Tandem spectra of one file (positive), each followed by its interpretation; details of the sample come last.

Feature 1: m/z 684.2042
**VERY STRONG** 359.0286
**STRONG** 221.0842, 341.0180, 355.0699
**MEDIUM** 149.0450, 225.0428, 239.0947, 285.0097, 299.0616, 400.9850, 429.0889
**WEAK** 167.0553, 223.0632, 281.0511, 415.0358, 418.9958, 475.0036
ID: Reads as siloxane background ion. RT 0.3 min.

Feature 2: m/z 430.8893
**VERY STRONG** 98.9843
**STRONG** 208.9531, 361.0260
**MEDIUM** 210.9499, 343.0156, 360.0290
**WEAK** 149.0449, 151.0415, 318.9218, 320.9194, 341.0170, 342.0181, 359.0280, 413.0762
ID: Reads as inorganic or metal-containing ion. RT 0.8 min.

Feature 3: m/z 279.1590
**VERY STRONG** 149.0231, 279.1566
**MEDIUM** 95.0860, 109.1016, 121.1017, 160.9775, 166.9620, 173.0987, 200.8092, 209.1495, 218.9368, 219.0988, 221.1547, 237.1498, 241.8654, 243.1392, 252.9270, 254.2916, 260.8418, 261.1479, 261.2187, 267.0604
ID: Likely formula C16H22O4 ([M+H]+, ion C16H23O4+). RT 1.6 min.

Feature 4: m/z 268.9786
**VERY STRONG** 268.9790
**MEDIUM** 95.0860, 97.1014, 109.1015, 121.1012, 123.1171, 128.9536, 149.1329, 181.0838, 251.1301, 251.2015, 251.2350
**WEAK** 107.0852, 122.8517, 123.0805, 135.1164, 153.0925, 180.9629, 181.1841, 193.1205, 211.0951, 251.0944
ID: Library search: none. Formula: undetermined. RT 1.8 min.

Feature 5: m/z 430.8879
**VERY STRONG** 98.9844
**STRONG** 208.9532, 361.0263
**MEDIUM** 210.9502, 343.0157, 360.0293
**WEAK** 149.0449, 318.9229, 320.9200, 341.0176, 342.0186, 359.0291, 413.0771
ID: Reads as inorganic or metal-containing ion. RT 1.9 min.

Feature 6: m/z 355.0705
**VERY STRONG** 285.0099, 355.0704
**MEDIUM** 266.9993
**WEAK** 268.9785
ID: Reads as siloxane background ion. RT 2.2 min.

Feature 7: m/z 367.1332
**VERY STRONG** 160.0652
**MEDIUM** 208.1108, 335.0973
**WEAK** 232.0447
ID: Composition C17H23N2O5S+; not identified further. A better scan would help confirm this. RT 2.6 min.

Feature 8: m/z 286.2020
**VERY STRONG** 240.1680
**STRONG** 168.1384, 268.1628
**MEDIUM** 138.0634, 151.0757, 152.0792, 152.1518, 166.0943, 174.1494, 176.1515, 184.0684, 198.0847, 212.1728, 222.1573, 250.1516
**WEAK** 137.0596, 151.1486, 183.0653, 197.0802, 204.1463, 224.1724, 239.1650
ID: Best ion formula, uncertain: C15H28NO4+. A better scan would help confirm this. Much of the strong signal is not assigned to this ion. RT 2.8 min.

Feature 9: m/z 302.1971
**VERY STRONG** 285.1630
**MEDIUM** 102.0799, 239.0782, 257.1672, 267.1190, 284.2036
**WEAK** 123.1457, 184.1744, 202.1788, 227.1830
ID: Composition C15H28NO5+; not identified further. A better scan would help confirm this. Much of the strong signal is not assigned to this ion. RT 2.8 min.

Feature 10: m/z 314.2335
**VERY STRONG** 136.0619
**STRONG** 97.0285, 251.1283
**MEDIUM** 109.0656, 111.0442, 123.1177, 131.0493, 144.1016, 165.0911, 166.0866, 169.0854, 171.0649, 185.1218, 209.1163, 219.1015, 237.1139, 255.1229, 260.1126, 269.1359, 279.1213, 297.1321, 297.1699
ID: Best ion formula, uncertain: C17H32NO4+. A better scan would help confirm this. RT 2.8 min.

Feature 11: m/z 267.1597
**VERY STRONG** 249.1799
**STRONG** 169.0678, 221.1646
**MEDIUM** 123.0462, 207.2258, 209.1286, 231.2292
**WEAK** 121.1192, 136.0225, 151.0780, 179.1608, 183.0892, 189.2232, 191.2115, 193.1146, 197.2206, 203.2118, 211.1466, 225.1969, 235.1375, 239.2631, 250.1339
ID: Composition C15H23O4+; not identified further. A better scan would help confirm this. Much of the strong signal is not assigned to this ion. RT 2.9 min.

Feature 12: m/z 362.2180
**VERY STRONG** 345.1898 [C17H29O7+]
**MEDIUM** 99.0576, 113.0369, 157.0461, 232.0921, 327.1734, 344.3103
**WEAK** 97.0680, 101.0676, 111.0631, 115.0323, 123.0537, 181.1170, 215.0984, 221.2438, 285.2479, 295.1784, 299.1219, 311.1978, 317.2080, 343.2439, 353.6676
ID: Likely formula C17H28O7 ([M+NH4]+, ion C17H32NO7+). A better scan would help confirm this. RT 3.1 min.

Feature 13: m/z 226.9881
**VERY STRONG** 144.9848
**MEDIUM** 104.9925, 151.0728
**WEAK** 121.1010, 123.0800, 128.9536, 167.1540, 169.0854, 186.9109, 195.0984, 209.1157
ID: Probably not a sample metabolite as such: salt cluster ion, C4H7O5Na4+. RT 3.3 min.

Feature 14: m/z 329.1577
**VERY STRONG** 329.1571 [C14H26NaO7+ precursor]
**STRONG** 255.1203 [C11H20NaO5+]
**MEDIUM** 98.9844, 123.0418 [C5H8NaO2+], 137.0574 [C6H10NaO2+], 164.9205, 181.0835 [C8H14NaO3+], 183.0628 [C7H12NaO4+], 197.0783 [C8H14NaO4+]
**WEAK** 95.0469, 118.9716, 125.0212 [C4H6NaO3+], 128.9537, 138.0654, 165.0518 [C7H10NaO3+], 176.0655, 195.0990 [C9H16NaO3+], 226.8859, 237.1096, 239.0890 [C10H16NaO5+], 247.0905
ID: Likely formula C14H26O7 ([M+Na]+, ion C14H26NaO7+). A better scan would help confirm this. RT 3.3 min.

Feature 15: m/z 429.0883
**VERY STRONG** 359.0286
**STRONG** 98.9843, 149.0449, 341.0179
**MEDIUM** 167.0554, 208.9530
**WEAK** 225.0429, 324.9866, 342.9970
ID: Reads as siloxane background ion. RT 3.7 min.

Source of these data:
Species: Homo sapiens
MS platform: LTQ Orbitrap Velos
Method: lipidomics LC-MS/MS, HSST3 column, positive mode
Time: 12 h
Material: primary lung fibroblasts
Treatment: mock infection (control)
Title: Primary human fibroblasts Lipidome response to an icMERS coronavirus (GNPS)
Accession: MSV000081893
